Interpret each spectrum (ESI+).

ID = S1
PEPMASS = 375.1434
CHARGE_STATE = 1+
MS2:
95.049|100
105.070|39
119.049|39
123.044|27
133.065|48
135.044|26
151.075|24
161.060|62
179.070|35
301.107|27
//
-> Best ion formula, uncertain: C20H23O7+. Confidence 0.81. RT = 2.2 min.
Annotated peaks: 95.049: C6H7O+; 105.070: C8H9+; 119.049: C8H7O+; 123.044: C7H7O2+; 133.065: C9H9O+; 135.044: C8H7O2+; 151.075: C9H11O2+; 161.060: C10H9O2+; 179.070: C10H11O3+ loss of C10H12O4; 301.107: C17H17O5+ loss of C3H6O2

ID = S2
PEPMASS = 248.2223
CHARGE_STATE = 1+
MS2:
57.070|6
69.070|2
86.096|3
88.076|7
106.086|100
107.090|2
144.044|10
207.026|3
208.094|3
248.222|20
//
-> Ion C13H30NO3+, likely [M+H]+ of C13H29NO3; structure open. Confidence 0.81. RT = 2.3 min.
Annotated peaks: 57.070: C4H9+ loss of C9H21NO3; 88.076: C4H10NO+ loss of C9H20O2; 106.086: C4H12NO2+ loss of C9H18O; 248.222: C13H30NO3+ precursor

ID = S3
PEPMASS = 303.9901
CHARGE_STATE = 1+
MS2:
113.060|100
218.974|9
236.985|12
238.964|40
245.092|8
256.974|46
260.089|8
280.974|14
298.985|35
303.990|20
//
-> Best ion formula, uncertain: C13H9Cl2NNaO2+. This ion alone may not settle the call. RT = 1.4 min

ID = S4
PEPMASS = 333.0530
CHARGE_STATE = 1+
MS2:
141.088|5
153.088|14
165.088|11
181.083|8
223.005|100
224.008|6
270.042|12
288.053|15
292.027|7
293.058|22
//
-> Probably not a sample metabolite as such: iron adduct ion, FeC14H17N2O4+. Confidence 0.63. RT = 2.2 min

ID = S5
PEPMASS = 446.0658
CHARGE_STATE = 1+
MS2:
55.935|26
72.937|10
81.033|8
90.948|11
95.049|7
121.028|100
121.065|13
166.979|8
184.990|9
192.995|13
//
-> Small ions: 121.065 C8H9O+, 95.049 C6H7O+, 81.033 C5H5O+. Ranked ion formulas (unconfirmed): C19H16N3O8S+, score 0.13. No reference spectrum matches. RT = 2.0 min

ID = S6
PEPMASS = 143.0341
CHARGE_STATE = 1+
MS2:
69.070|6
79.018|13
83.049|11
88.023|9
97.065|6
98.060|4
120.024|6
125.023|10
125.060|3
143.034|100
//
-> Ion C6H7O4+, likely [M+H]+ of C6H6O4; structure open. RT = 2.3 min

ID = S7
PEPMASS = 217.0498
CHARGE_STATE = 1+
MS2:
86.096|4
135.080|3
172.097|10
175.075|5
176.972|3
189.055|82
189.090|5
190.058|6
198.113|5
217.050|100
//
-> Best ion formula, uncertain: C12H9O4+. Confidence 0.63. RT = 2.3 min.
Annotated peaks: 189.055: C11H9O3+ loss of CO; 217.050: C12H9O4+ precursor

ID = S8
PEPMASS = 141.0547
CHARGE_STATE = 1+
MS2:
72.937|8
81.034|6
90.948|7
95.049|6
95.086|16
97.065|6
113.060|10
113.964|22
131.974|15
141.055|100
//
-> Best ion formula, uncertain: C7H9O3+. RT = 2.1 min

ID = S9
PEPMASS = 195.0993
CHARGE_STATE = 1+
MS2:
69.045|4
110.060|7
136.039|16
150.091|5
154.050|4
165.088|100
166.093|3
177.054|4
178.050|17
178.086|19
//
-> Losses from the precursor: CH2O to 165.088. Small ions: 150.091 C9H12NO+. No formula scored well. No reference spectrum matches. RT = 1.5 min

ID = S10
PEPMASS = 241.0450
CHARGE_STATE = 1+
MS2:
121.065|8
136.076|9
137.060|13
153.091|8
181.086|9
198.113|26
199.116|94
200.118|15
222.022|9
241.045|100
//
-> No formula scored well. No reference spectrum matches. RT = 2.2 min

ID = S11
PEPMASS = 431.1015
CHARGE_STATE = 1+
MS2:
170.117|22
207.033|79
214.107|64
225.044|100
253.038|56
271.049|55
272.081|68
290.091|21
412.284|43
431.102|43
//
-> Small ions: 170.117 C9H16NO2+. No formula scored well. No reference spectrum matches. RT = 2.0 min

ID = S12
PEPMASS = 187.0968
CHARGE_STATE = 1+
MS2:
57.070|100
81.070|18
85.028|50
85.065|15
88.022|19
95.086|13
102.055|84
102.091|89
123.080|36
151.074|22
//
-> Best ion formula, uncertain: C9H15O4+. Confidence 0.61. RT = 2.5 min.
Annotated peaks: 57.070: C4H9+ loss of C5H6O4; 81.070: C6H9+ loss of C3H6O4; 85.028: C4H5O2+ loss of C5H10O2; 85.065: C5H9O+ loss of C4H6O3; 95.086: C7H11+ loss of C2H4O4; 123.080: C8H11O+ loss of CH2O2 + H2O

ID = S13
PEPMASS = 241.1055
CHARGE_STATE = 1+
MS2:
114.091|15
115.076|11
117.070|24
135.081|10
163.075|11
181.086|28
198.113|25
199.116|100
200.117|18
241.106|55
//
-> Small ions: 135.081 C9H11O+, 117.070 C9H9+, 115.076 C6H11O2+. No formula scored well. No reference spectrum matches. RT = 2.6 min

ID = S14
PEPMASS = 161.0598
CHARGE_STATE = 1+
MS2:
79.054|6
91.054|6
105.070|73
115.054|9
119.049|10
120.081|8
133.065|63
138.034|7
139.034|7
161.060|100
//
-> Losses from the precursor: CO to 133.065, C2H2O to 119.049, CH2O2 to 115.054. Ranked ion formulas (unconfirmed): C10H9O2+, score 0.95. If C10H9O2+: assigned ions: 133.065 C9H9O+, 119.049 C8H7O+, 115.054 C9H7+, 105.070 C8H9+, 91.054 C7H7+, 79.054 C6H7+. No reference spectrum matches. RT = 2.3 min

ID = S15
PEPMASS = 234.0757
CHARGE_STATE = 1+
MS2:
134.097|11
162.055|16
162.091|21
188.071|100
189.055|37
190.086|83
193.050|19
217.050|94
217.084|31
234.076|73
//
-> Ion formula C12H12NO4+; adduct and structure open. A better scan would help confirm this. Confidence 0.91. RT = 2.2 min.
Annotated peaks: 134.097: C9H12N+ loss of C3O4; 162.055: C9H8NO2+ loss of C3H4O2; 162.091: C10H12NO+ loss of C2O3; 188.071: C11H10NO2+ loss of CH2O2; 189.055: C11H9O3+ loss of CH3NO; 190.086: C11H12NO2+ loss of CO2; 193.050: C10H9O4+ loss of C2H3N; 217.050: C12H9O4+ loss of NH3; 234.076: C12H12NO4+ precursor

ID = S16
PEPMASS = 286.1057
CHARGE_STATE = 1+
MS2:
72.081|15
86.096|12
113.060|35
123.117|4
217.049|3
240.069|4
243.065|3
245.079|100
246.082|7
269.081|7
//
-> Small ions: 113.060 C6H9O2+, 86.096 C5H12N+, 72.081 C4H10N+. No formula scored well. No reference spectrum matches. RT = 2.3 min

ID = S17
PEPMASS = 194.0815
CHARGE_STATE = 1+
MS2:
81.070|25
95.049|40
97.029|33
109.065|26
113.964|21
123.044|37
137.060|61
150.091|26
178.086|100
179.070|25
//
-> Best ion formula, uncertain: C10H12NO3+. A better scan would help confirm this. Confidence 0.88. RT = 2.3 min.
Annotated peaks: 81.070: C6H9+ loss of C4H3NO3; 95.049: C6H7O+ loss of C4H5NO2; 97.029: C5H5O2+ loss of C5H7NO; 109.065: C7H9O+ loss of C3H3NO2; 123.044: C7H7O2+ loss of C3H5NO; 137.060: C8H9O2+ loss of C2H3NO; 150.091: C9H12NO+ loss of CO2

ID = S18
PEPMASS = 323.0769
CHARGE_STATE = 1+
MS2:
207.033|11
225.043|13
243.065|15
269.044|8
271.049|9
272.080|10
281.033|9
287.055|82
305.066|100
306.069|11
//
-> Losses from the precursor: H2O to 305.066, 2 H2O to 287.055. No formula scored well. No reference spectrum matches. RT = 2.3 min

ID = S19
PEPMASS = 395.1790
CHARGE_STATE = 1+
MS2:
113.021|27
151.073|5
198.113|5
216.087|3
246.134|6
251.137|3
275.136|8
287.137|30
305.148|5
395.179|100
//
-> Best ion formula, uncertain: C17H28N2NaO7+. Confidence 0.68. RT = 2.0 min.
Annotated peaks: 113.021: C3H6NaO3+; 151.073: C7H12NaO2+; 198.113: C10H16NO3+ loss of C7H12NNaO4; 216.087: C9H14NO5+ loss of C8H14NNaO2; 246.134: C11H20NO5+ loss of C6H8NNaO2; 251.137: C11H20N2NaO3+ loss of C6H8O4; 275.136: C13H20N2NaO3+ loss of C4H8O4; 287.137: C14H20N2NaO3+ loss of C3H8O4; 305.148: C14H22N2NaO4+ loss of C3H6O3; 395.179: C17H28N2NaO7+ precursor

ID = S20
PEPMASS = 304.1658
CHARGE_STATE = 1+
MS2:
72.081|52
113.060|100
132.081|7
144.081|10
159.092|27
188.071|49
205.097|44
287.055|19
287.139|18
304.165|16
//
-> Likely Val-trp, CC(C)C(N)C(=O)NC(Cc1c[nH]c2ccccc12)C(=O)O or a close isomer (C16H21N3O3, [M+H]+). Confidence 0.79. RT = 2.4 min.
Structure candidates for C16H21N3O3 [M+H]+, most likely first: Val-trp, CC(C)C(N)C(=O)NC(Cc1c[nH]c2ccccc12)C(=O)O: 0.79; 2-(2-aminopentanoylamino)-3-(1H-indol-3-yl)propanoic acid, CCCC(N)C(=O)NC(Cc1c[nH]c2ccccc12)C(=O)O: 0.04; none of these: 0.17
Annotated peaks: 72.081: C4H10N+; 113.060: C6H9O2+ loss of C10H13N3O; 132.081: C9H10N+ loss of C7H12N2O3; 144.081: C10H10N+ loss of C6H12N2O3; 159.092: C10H11N2+ loss of C6H11NO3; 188.071: C11H10NO2+ loss of C5H12N2O; 205.097: C11H13N2O2+ loss of C5H9NO; 287.139: C16H19N2O3+ loss of NH3; 304.165: C16H22N3O3+ precursor

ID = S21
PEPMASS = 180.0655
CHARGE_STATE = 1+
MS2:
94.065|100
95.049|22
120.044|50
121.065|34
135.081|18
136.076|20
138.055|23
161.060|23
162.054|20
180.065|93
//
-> [M+H]+ of C9H9NO3; a weak lead is 4-Acetamidobenzoic acid, CC(=O)Nc1ccc(C(=O)O)cc1 or something close to it. Confidence 0.61. RT = 1.8 min.
Structure candidates for C9H9NO3 [M+H]+, most likely first: 4-Acetamidobenzoic acid, CC(=O)Nc1ccc(C(=O)O)cc1: 0.48; none of these: 0.52
Annotated peaks: 94.065: C6H8N+ loss of C3H2O3; 95.049: C6H7O+ loss of C3H3NO2; 120.044: C7H6NO+ loss of C2H4O2; 121.065: C8H9O+ loss of CHNO2; 136.076: C8H10NO+ loss of CO2; 138.055: C7H8NO2+ loss of C2H2O; 180.065: C9H10NO3+ precursor

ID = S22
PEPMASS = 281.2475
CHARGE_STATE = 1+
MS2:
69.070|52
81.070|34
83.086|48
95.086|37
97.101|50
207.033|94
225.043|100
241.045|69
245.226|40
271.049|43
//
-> Ion formula C18H33O2+; adduct and structure open. Confidence 1.00. RT = 2.2 min.
Annotated peaks: 69.070: C5H9+; 81.070: C6H9+; 83.086: C6H11+ loss of C12H22O2; 95.086: C7H11+ loss of C11H22O2; 97.101: C7H13+ loss of C11H20O2; 245.226: C18H29+ loss of 2 H2O

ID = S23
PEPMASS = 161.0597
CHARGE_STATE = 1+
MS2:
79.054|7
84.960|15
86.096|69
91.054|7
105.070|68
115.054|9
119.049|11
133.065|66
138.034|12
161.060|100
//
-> Losses from the precursor: CO to 133.065, C2H2O to 119.049, CH2O2 to 115.054. Small ions: 115.054 C9H7+, 105.070 C8H9+, 91.054 C7H7+, 86.096 C5H12N+, 79.054 C6H7+. No formula scored well. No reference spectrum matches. RT = 1.9 min

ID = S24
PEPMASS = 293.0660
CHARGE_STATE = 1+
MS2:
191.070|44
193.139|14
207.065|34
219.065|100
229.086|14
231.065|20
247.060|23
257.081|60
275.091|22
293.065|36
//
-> Best ion formula, uncertain: C14H13O7+. Confidence 0.79. RT = 2.6 min.
Annotated peaks: 191.070: C11H11O3+ loss of C3H2O4; 207.065: C11H11O4+ loss of C3H2O3; 219.065: C12H11O4+ loss of C2H2O3; 231.065: C13H11O4+ loss of CH2O3; 247.060: C13H11O5+ loss of CH2O2; 293.065: C14H13O7+ precursor

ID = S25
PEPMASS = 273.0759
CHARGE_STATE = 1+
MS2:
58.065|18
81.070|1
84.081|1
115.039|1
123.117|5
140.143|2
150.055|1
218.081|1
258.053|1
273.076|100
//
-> Best ion formula, uncertain: C15H13O5+. RT = 2.2 min

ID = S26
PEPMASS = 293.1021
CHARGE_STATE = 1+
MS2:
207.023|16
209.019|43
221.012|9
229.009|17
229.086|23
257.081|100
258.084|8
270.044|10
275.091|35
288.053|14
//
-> Tentatively Altenuene, COc1cc(O)c2c(c1)C1=CC(O)C(O)CC1(C)OC2=O (C15H16O6, [M+H]+). Confidence 0.61. RT = 1.6 min.
Structure candidates for C15H16O6 [M+H]+, most likely first: Altenuene, COc1cc(O)c2c(c1)C1=CC(O)C(O)CC1(C)OC2=O: 0.61; none of these: 0.39
Annotated peaks: 229.086: C14H13O3+ loss of CH2O2 + H2O; 257.081: C15H13O4+ loss of 2 H2O; 275.091: C15H15O5+ loss of H2O

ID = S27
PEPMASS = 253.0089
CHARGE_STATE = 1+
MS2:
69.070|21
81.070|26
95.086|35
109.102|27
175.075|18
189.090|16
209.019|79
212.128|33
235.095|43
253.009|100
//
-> Losses from the precursor: CO2 to 209.019. No formula scored well. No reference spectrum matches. RT = 1.5 min

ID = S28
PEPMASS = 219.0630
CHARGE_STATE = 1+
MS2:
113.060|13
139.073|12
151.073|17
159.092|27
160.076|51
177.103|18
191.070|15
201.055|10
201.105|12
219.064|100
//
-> Small ions: 113.060 C6H9O2+. No formula scored well. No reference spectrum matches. RT = 1.9 min

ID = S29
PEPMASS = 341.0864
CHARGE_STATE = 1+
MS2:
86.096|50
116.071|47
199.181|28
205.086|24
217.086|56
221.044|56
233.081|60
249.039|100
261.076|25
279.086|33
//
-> Small ions: 116.071 C5H10NO2+, 86.096 C5H12N+. No formula scored well. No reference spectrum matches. RT = 2.6 min

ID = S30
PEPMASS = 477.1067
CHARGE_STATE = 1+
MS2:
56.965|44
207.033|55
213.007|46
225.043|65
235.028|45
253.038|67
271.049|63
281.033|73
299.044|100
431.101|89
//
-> Likely metal adduct ion. Confidence 0.78. RT = 2.0 min

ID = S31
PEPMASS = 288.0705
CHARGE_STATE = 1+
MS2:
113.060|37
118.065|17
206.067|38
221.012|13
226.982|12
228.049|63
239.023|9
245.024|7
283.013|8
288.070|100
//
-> Losses from the precursor: C2H4O2 to 228.049. Small ions: 118.065 C8H8N+, 113.060 C6H9O2+. No formula scored well. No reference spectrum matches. RT = 1.6 min

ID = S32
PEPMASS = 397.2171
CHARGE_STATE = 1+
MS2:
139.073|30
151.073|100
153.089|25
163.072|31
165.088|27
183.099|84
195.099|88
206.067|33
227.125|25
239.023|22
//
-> No formula scored well. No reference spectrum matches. RT = 1.5 min

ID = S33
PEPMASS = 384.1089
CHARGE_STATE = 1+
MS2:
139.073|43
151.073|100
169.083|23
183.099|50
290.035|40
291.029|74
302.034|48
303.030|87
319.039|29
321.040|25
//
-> Ranked ion formulas (unconfirmed): C15H23NNaO7S+, score 0.18. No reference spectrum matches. RT = 1.7 min

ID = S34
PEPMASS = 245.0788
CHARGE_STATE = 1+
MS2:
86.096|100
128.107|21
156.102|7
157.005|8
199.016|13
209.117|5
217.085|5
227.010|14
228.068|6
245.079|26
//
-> Small ions: 156.102 C8H14NO2+, 128.107 C7H14NO+, 86.096 C5H12N+. No formula scored well. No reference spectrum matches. RT = 2.7 min

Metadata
Organism or sample type: Alternaria
Instrument: Q Exactive
Method: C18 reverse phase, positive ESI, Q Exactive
Extract: ethyl acetate
Time: 3 weeks
Material: fungal culture extract
Title: Chemical and Genetic Fungal Diversity
